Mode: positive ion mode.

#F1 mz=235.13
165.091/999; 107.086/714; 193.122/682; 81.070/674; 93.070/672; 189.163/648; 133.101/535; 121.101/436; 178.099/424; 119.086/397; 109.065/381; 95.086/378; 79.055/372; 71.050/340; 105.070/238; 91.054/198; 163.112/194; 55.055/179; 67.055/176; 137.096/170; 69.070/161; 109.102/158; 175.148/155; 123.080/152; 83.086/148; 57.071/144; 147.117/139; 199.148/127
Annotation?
By mass alone: 163.112 C11H15O+, 137.096 C9H13O+, 123.080 C8H11O+, 109.102 C8H13+, 109.065 C7H9O+, 107.086 C8H11+, 95.086 C7H11+, 93.070 C7H9+, 83.086 C6H11+, 81.070 C6H9+, 79.055 C6H7+, 71.050 C4H7O+, 69.070 C5H9+, 67.055 C5H7+, 55.055 C4H7+. RT = 289 s

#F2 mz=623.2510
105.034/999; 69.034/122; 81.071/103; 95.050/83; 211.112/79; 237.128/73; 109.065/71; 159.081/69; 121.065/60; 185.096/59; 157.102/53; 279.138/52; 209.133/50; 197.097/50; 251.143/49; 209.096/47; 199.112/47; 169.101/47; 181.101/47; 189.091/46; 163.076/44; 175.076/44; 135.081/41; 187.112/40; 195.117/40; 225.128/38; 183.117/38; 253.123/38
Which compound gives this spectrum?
By mass alone: 157.102 C12H13+, 121.065 C8H9O+, 109.065 C7H9O+, 95.050 C6H7O+. RT = 297 s

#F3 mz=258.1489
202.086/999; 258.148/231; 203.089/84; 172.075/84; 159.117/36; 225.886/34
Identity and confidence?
Unassigned. RT = 306 s

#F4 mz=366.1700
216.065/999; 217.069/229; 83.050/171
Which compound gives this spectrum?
By mass alone: 83.050 C5H7O+. RT = 326 s

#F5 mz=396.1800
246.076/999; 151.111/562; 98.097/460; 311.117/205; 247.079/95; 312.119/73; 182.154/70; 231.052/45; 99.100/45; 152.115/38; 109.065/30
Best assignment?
By mass alone: 151.111 C10H15O+, 98.097 C6H12N+. RT = 327 s

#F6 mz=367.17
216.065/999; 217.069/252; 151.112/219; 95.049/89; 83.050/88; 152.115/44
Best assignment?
By mass alone: 151.112 C10H15O+, 95.049 C6H7O+, 83.050 C5H7O+. RT = 334 s

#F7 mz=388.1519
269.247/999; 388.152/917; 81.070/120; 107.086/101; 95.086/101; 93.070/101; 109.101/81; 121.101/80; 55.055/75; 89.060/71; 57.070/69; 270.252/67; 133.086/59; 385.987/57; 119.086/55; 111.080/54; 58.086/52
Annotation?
By mass alone: 119.086 C9H11+, 109.101 C8H13+, 107.086 C8H11+, 95.086 C7H11+, 93.070 C7H9+, 89.060 C4H9O2+, 81.070 C6H9+, 57.070 C4H9+. RT = 335 s

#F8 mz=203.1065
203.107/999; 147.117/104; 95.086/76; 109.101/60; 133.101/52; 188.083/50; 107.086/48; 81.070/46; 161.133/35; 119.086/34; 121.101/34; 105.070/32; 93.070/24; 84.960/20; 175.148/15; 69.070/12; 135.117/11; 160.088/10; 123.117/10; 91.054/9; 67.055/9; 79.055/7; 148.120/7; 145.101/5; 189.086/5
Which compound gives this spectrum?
By mass alone: 119.086 C9H11+, 109.101 C8H13+, 107.086 C8H11+, 105.070 C8H9+, 95.086 C7H11+, 93.070 C7H9+, 91.054 C7H7+, 81.070 C6H9+, 79.055 C6H7+, 69.070 C5H9+, 67.055 C5H7+. RT = 336 s

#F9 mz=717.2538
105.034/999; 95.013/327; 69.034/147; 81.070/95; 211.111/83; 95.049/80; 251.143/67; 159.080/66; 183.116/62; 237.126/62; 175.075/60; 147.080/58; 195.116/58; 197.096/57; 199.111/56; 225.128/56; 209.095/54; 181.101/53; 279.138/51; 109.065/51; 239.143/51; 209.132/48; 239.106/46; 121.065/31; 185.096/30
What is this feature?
By mass alone: 109.065 C7H9O+, 95.049 C6H7O+, 95.013 C5H3O2+, 81.070 C6H9+, 69.034 C4H5O+. RT = 338 s

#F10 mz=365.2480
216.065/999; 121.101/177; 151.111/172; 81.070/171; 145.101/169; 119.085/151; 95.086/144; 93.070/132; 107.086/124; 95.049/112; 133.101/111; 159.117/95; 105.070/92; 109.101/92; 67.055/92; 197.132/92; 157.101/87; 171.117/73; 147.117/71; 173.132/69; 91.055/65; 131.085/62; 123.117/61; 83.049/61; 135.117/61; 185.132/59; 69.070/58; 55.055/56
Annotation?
By mass alone: 171.117 C13H15+, 159.117 C12H15+, 157.101 C12H13+, 131.085 C10H11+, 119.085 C9H11+, 109.101 C8H13+, 107.086 C8H11+, 105.070 C8H9+, 95.086 C7H11+, 95.049 C6H7O+, 93.070 C7H9+, 91.055 C7H7+, 83.049 C5H7O+, 81.070 C6H9+, 69.070 C5H9+, 67.055 C5H7+, 55.055 C4H7+. RT = 341 s

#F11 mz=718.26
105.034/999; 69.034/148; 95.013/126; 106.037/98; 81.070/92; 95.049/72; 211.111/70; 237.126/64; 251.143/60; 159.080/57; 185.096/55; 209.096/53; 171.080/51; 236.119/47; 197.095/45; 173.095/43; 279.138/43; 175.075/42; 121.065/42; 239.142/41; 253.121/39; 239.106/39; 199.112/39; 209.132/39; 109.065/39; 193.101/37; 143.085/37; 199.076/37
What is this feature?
By mass alone: 95.049 C6H7O+, 95.013 C5H3O2+, 81.070 C6H9+, 69.034 C4H5O+. RT = 356 s

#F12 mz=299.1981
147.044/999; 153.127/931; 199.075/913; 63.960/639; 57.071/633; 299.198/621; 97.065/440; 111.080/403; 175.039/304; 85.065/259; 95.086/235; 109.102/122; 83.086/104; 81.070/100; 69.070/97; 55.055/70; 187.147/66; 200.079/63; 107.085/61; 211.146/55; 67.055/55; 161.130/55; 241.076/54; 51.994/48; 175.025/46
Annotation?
By mass alone: 111.080 C7H11O+, 109.102 C8H13+, 107.085 C8H11+, 97.065 C6H9O+, 95.086 C7H11+, 85.065 C5H9O+, 83.086 C6H11+, 81.070 C6H9+, 69.070 C5H9+, 67.055 C5H7+, 57.071 C4H9+, 55.055 C4H7+. RT = 356 s

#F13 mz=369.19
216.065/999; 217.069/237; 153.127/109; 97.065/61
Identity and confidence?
By mass alone: 153.127 C10H17O+, 97.065 C6H9O+. RT = 361 s

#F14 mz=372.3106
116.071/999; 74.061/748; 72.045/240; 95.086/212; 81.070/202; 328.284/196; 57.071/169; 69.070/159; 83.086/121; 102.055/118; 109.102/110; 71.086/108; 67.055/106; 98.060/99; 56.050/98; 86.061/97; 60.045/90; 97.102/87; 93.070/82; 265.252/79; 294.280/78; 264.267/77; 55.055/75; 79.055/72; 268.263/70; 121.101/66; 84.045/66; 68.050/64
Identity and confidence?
By mass alone: 116.071 C5H10NO2+, 109.102 C8H13+, 102.055 C4H8NO2+, 98.060 C5H8NO+, 97.102 C7H13+, 95.086 C7H11+, 93.070 C7H9+, 86.061 C4H8NO+, 84.045 C4H6NO+, 83.086 C6H11+, 81.070 C6H9+, 79.055 C6H7+, 74.061 C3H8NO+, 72.045 C3H6NO+, 71.086 C5H11+, 69.070 C5H9+, 68.050 C4H6N+, 67.055 C5H7+, 60.045 C2H6NO+, 56.050 C3H6N+, 55.055 C4H7+. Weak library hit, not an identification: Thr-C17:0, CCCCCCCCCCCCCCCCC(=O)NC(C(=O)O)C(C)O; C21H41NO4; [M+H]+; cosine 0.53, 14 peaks. RT = 362 s

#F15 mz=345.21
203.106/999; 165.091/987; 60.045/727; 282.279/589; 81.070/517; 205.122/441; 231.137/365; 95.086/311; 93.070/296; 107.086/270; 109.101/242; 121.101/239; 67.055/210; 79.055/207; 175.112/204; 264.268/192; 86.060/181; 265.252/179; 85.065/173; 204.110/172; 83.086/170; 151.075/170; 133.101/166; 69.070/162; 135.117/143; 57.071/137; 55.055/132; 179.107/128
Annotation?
By mass alone: 109.101 C8H13+, 107.086 C8H11+, 95.086 C7H11+, 93.070 C7H9+, 86.060 C4H8NO+, 85.065 C5H9O+, 83.086 C6H11+, 81.070 C6H9+, 79.055 C6H7+, 69.070 C5H9+, 67.055 C5H7+, 60.045 C2H6NO+. RT = 365 s

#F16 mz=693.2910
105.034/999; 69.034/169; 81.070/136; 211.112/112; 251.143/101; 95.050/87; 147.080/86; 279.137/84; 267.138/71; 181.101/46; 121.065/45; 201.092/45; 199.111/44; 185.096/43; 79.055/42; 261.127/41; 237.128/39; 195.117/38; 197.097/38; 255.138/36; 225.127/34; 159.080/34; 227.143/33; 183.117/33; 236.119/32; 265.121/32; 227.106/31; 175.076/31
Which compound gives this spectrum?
By mass alone: 95.050 C6H7O+, 81.070 C6H9+, 69.034 C4H5O+. RT = 368 s

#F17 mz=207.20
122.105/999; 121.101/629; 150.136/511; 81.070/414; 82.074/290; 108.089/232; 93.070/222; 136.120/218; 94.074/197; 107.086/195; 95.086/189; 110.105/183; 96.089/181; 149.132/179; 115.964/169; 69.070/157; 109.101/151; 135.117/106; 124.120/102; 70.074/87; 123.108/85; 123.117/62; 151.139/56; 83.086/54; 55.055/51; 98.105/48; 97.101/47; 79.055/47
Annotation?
No confident match or formula. RT = 371 s

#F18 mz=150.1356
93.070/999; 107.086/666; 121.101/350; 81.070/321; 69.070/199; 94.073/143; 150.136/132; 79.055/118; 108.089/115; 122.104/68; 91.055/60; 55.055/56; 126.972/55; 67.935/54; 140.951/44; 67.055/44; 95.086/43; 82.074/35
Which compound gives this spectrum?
No annotation. RT = 372 s

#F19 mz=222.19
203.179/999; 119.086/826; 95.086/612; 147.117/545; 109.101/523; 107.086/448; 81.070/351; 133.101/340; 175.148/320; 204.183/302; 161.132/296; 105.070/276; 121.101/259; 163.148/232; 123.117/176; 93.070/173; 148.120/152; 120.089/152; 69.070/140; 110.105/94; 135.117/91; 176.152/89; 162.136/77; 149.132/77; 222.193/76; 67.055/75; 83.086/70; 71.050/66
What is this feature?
Unknown. RT = 375 s

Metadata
Sample origin: Euphorbiaceae
Mass spectrometer: Q-Exactive Plus
Study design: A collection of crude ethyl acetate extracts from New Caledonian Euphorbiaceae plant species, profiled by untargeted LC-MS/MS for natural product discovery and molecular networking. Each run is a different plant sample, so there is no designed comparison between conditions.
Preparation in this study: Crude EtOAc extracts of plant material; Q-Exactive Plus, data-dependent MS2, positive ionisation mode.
Material: plant crude extract
Method: Q-Exactive Plus, ddMS2, positive mode
Extract: ethyl acetate
Setting: New Caledonia
Dataset: New Caledonian Euphorbiaceae part1
Repository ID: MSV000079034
